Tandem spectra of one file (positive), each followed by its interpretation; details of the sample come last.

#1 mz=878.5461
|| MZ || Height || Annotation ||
|| 519.4033 || 1.000 || C32H55O5+ ||
|| 79.0547 || 0.429 || C6H7+ ||
|| 313.2728 || 0.429 || C19H37O3+ ||
|| 281.1741 || 0.393 || C16H25O4+ ||
|| 93.0702 || 0.366 || C7H9+ ||
|| 67.0549 || 0.333 || C5H7+ ||
|| 91.0545 || 0.330 || C7H7+ ||
|| 81.0704 || 0.313 || C6H9+ ||
|| 95.0857 || 0.262 || C7H11+ ||
|| 105.0699 || 0.201 || C8H9+ ||
|| 147.1167 || 0.191 || C11H15+ ||
|| 71.0861 || 0.190 || C5H11+ ||
|| 171.1163 || 0.164 || C13H15+ ||
|| 119.0854 || 0.136 || C9H11+ ||
|| 95.0494 || 0.131 || C6H7O+ ||
|| 207.1380 || 0.121 || C13H19O2+ ||
|| 69.0705 || 0.120 || C5H9+ ||
|| 129.0700 || 0.106 || C10H9+ ||
What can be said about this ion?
Likely formula C44H76O16 ([M+NH4]+, ion C44H80NO16+). (p = 0.77). Collision energy 27.5.

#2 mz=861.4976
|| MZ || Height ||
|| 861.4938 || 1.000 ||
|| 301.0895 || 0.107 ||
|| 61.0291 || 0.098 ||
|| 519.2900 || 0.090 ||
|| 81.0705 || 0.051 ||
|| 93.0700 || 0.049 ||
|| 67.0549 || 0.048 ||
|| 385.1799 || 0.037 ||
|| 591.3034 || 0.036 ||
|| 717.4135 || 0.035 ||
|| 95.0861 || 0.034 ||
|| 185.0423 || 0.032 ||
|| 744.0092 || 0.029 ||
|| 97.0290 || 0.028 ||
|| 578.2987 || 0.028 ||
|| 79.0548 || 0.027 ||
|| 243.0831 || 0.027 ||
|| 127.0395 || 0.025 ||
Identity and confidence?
Small ions: 127.0395 C6H7O3+, 97.0290 C5H5O2+, 95.0861 C7H11+, 93.0700 C7H9+, 81.0705 C6H9+, 79.0548 C6H7+, 67.0549 C5H7+, 61.0291 C2H5O2+. Formula: undetermined. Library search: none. Collision energy 27.5.

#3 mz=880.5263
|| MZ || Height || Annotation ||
|| 521.3829 || 1.000 || C31H53O6+ ||
|| 313.2733 || 0.771 || C19H37O3+ ||
|| 163.1116 || 0.697 || C11H15O+ ||
|| 283.1535 || 0.674 || C15H23O5+ ||
|| 227.1276 || 0.596 || C12H19O4+ ||
|| 135.1169 || 0.485 || C10H15+ ||
|| 95.0859 || 0.467 || C7H11+ ||
|| 93.0703 || 0.289 || C7H9+ ||
|| 145.1012 || 0.269 || C11H13+ ||
|| 107.0859 || 0.229 || C8H11+ ||
|| 71.0863 || 0.218 || C5H11+ ||
|| 81.0704 || 0.217 || C6H9+ ||
|| 79.0548 || 0.196 || C6H7+ ||
|| 67.0549 || 0.195 || C5H7+ ||
|| 85.1018 || 0.131 || C6H13+ ||
|| 181.1222 || 0.129 || C11H17O2+ ||
|| 83.0860 || 0.124 || C6H11+ ||
|| 121.1012 || 0.118 || C9H13+ ||
Which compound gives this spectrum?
Likely formula C43H74O17 ([M+NH4]+, ion C43H78NO17+). (p = 0.76). Collision energy 27.5.

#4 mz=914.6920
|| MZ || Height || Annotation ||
|| 95.0859 || 1.000 || C7H11+ ||
|| 81.0704 || 0.913 || C6H9+ ||
|| 67.0549 || 0.629 || C5H7+ ||
|| 93.0703 || 0.541 || C7H9+ ||
|| 251.2004 || 0.513 || C16H27O2+ ||
|| 109.1014 || 0.431 || C8H13+ ||
|| 121.1014 || 0.386 || C9H13+ ||
|| 537.4144 || 0.382 || C32H57O6+ ||
|| 501.3931 || 0.366 || C32H53O4+ ||
|| 79.0548 || 0.339 || C6H7+ ||
|| 879.6589 || 0.316 || C51H91O11+ (loss of H2O + NH3) ||
|| 69.0706 || 0.305 || C5H9+ ||
|| 83.0860 || 0.297 || C6H11+ ||
|| 107.0860 || 0.275 || C8H11+ ||
|| 519.4047 || 0.269 || C32H55O5+ ||
|| 233.1899 || 0.199 || C16H25O+ ||
|| 133.1014 || 0.178 || C10H13+ ||
|| 91.0545 || 0.167 || C7H7+ ||
What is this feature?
Tentative composition C51H96NO12+. Collision energy 27.5.

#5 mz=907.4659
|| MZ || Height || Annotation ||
|| 907.4644 || 1.000 || C45H72NaO17+ (precursor) ||
|| 81.0703 || 0.099 || C6H9+ ||
|| 85.0289 || 0.099 || C4H5O2+ ||
|| 249.1094 || 0.092 || C12H18NaO4+ ||
|| 519.2933 || 0.087 || C27H44NaO8+ ||
|| 681.3436 || 0.084 || C33H54NaO13+ ||
|| 405.1360 || 0.077 || C15H26NaO11+ ||
|| 97.0287 || 0.074 || C5H5O2+ ||
|| 93.0702 || 0.067 || C7H9+ ||
|| 67.0550 || 0.066 || C5H7+ ||
|| 73.0290 || 0.061 || C3H5O2+ ||
|| 467.1865 || 0.057 || C30H27O5+ ||
|| 95.0857 || 0.056 || C7H11+ ||
|| 79.0546 || 0.054 || C6H7+ ||
|| 69.0342 || 0.043 || C4H5O+ ||
|| 91.0395 || 0.041 || C3H7O3+ ||
|| 135.1172 || 0.035 || C10H15+ ||
|| 107.0861 || 0.034 || C8H11+ ||
What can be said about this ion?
Likely formula C45H72O17 ([M+Na]+, ion C45H72NaO17+). (p = 0.84). Collision energy 27.5.

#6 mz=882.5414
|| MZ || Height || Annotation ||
|| 523.3983 || 1.000 || C31H55O6+ ||
|| 313.2731 || 0.692 || C19H37O3+ ||
|| 81.0340 || 0.354 || C5H5O+ ||
|| 85.0289 || 0.297 || C4H5O2+ ||
|| 285.1690 || 0.292 || C15H25O5+ ||
|| 71.0861 || 0.252 || C5H11+ ||
|| 81.0703 || 0.246 || C6H9+ ||
|| 95.0859 || 0.234 || C7H11+ ||
|| 193.1222 || 0.228 || C12H17O2+ ||
|| 91.0546 || 0.212 || C7H7+ ||
|| 83.0861 || 0.204 || C6H11+ ||
|| 211.1326 || 0.192 || C12H19O3+ ||
|| 505.3875 || 0.186 || C31H53O5+ ||
|| 67.0549 || 0.183 || C5H7+ ||
|| 105.0701 || 0.157 || C8H9+ ||
|| 85.1016 || 0.150 || C6H13+ ||
|| 79.0547 || 0.145 || C6H7+ ||
|| 95.0495 || 0.133 || C6H7O+ ||
Annotation?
Likely formula C43H76O17 ([M+NH4]+, ion C43H80NO17+). (p = 0.81). Collision energy 27.5.

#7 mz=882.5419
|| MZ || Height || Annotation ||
|| 523.3984 || 1.000 || C31H55O6+ ||
|| 313.2732 || 0.542 || C19H37O3+ ||
|| 285.1690 || 0.500 || C15H25O5+ ||
|| 81.0340 || 0.489 || C5H5O+ ||
|| 211.1326 || 0.328 || C12H19O3+ ||
|| 85.0289 || 0.322 || C4H5O2+ ||
|| 193.1220 || 0.302 || C12H17O2+ ||
|| 81.0704 || 0.282 || C6H9+ ||
|| 71.0861 || 0.242 || C5H11+ ||
|| 91.0546 || 0.236 || C7H7+ ||
|| 83.0860 || 0.233 || C6H11+ ||
|| 67.0549 || 0.218 || C5H7+ ||
|| 95.0859 || 0.217 || C7H11+ ||
|| 95.0495 || 0.177 || C6H7O+ ||
|| 79.0547 || 0.172 || C6H7+ ||
|| 105.0702 || 0.168 || C8H9+ ||
|| 505.3882 || 0.143 || C31H53O5+ ||
|| 119.0856 || 0.141 || C9H11+ ||
What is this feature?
Likely formula C43H76O17 ([M+NH4]+, ion C43H80NO17+). (p = 0.81). Collision energy 27.5.

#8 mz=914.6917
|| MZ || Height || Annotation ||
|| 95.0858 || 1.000 || C7H11+ ||
|| 81.0704 || 0.777 || C6H9+ ||
|| 251.2001 || 0.585 || C16H27O2+ ||
|| 67.0549 || 0.567 || C5H7+ ||
|| 93.0702 || 0.545 || C7H9+ ||
|| 879.6532 || 0.500 || C51H91O11+ (loss of H2O + NH3) ||
|| 109.1014 || 0.396 || C8H13+ ||
|| 79.0547 || 0.376 || C6H7+ ||
|| 121.1011 || 0.359 || C9H13+ ||
|| 501.3930 || 0.334 || C32H53O4+ ||
|| 69.0705 || 0.330 || C5H9+ ||
|| 519.4039 || 0.312 || C32H55O5+ ||
|| 537.4144 || 0.307 || C32H57O6+ ||
|| 107.0859 || 0.270 || C8H11+ ||
|| 83.0860 || 0.253 || C6H11+ ||
|| 269.2104 || 0.226 || C16H29O3+ ||
|| 233.1901 || 0.188 || C16H25O+ ||
|| 91.0546 || 0.185 || C7H7+ ||
Which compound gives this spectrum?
Tentative composition C51H96NO12+. Collision energy 27.5.

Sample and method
Source given for the study: Cycas revoluta
MS platform: Q Exactive
Dataset: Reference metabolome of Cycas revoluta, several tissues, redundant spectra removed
